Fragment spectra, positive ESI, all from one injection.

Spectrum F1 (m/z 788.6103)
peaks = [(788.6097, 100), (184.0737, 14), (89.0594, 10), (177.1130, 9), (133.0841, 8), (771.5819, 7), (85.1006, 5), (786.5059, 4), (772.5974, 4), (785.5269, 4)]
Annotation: Mass differences fit NH3 to 771.5819. Fragments with one fitting formula: 89.0594 C4H9O2+, 85.1006 C6H13+. Commonly read as 89.0594 (polyethylene glycol unit), though other structures fit. No formula scored well. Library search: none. RT 457 s.

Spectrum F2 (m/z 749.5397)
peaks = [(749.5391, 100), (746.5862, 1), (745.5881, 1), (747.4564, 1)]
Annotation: Ion formula probably C38H78NaO12+. Another ion of the same compound would help confirm this. RT 458 s.

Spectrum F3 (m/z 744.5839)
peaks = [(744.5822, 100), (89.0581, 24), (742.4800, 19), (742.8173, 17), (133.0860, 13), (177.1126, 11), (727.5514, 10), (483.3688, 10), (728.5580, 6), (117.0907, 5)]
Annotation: Ion formula probably C38H82NO12+. This scan alone may not settle the call. RT 459 s.

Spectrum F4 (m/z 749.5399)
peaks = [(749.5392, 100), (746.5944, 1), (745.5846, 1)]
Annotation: Ion formula probably C38H78NaO12+. Another ion of the same compound would help confirm this. RT 459 s.

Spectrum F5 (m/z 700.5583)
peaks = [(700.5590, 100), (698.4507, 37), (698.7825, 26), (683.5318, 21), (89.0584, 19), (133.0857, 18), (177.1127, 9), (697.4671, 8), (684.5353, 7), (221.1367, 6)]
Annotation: Ion formula probably C36H78NO11+. This scan alone may not settle the call. RT 460 s.

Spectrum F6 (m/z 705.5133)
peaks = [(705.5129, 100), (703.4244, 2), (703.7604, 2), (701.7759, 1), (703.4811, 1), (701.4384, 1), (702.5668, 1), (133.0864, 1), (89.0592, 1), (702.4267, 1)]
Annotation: Ion formula probably C36H74NaO11+. Another ion of the same compound would help confirm this. RT 461 s.

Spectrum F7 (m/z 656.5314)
peaks = [(656.5310, 100, "precursor"), (639.5073, 27), (133.0859, 18), (89.0593, 15), (177.1115, 9), (640.5078, 6), (313.3127, 4), (225.2616, 4), (654.4421, 3), (87.0437, 3, "C4H7O2+")]
Annotation: Ion C34H74NO10+, likely [M+NH4]+ of C34H70O10; structure open. This scan alone may not settle the call. RT 461 s.
Possible structures for C34H70O10 [M+NH4]+ (probability): CCCCCCCCCCCCCCCCOCCOCCOCCOCCOCCOCCOCCOCCOCCO, p=31%; something else, p=69%

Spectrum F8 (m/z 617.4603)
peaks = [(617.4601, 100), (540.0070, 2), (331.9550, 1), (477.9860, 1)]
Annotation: Ion formula C32H66NaO9+; adduct and structure open. Another ion of the same compound would help confirm this. RT 463 s.

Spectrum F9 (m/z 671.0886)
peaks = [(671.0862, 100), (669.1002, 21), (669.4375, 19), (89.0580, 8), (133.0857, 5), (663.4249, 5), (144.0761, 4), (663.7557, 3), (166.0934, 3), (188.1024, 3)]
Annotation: Fragments with one fitting formula: 144.0761 C5H10N3O2+, 133.0857 C6H13O3+. Commonly read as 133.0857 (polyethylene glycol unit), though other structures fit. No formula scored well. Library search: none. RT 463 s.

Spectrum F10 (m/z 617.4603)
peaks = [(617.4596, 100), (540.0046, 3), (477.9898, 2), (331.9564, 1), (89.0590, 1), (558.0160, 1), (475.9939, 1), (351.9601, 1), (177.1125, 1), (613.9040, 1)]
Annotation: Ion formula probably C32H66NaO9+. Another ion of the same compound would help confirm this. RT 464 s.

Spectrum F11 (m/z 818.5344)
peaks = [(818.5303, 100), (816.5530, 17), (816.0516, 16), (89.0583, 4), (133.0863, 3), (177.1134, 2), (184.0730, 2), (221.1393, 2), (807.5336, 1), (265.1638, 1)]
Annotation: Ion formula probably C46H77NO9P+. This scan alone may not settle the call. RT 470 s.

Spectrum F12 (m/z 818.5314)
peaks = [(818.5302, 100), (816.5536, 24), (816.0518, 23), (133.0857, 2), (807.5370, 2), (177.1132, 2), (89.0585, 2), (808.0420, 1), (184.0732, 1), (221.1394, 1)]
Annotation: Ion formula probably C46H77NO9P+. This scan alone may not settle the call. RT 471 s.

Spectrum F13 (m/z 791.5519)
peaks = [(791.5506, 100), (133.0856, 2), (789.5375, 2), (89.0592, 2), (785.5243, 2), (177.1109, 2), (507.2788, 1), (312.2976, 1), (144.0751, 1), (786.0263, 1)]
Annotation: Ion formula probably C41H80N2O10P+. This scan alone may not settle the call. RT 472 s.

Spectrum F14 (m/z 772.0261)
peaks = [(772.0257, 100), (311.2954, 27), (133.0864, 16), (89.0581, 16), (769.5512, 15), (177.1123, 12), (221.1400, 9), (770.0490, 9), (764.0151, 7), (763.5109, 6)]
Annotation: Fragments with one fitting formula: 133.0864 C6H13O3+. Commonly read as 133.0864 (polyethylene glycol unit), though other structures fit. No formula scored well. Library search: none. RT 473 s.

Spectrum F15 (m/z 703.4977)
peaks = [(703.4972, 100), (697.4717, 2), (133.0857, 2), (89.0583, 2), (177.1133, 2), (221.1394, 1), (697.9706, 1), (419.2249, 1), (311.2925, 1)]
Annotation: Ion formula probably C36H72NaO11+. This scan alone may not settle the call. RT 475 s.
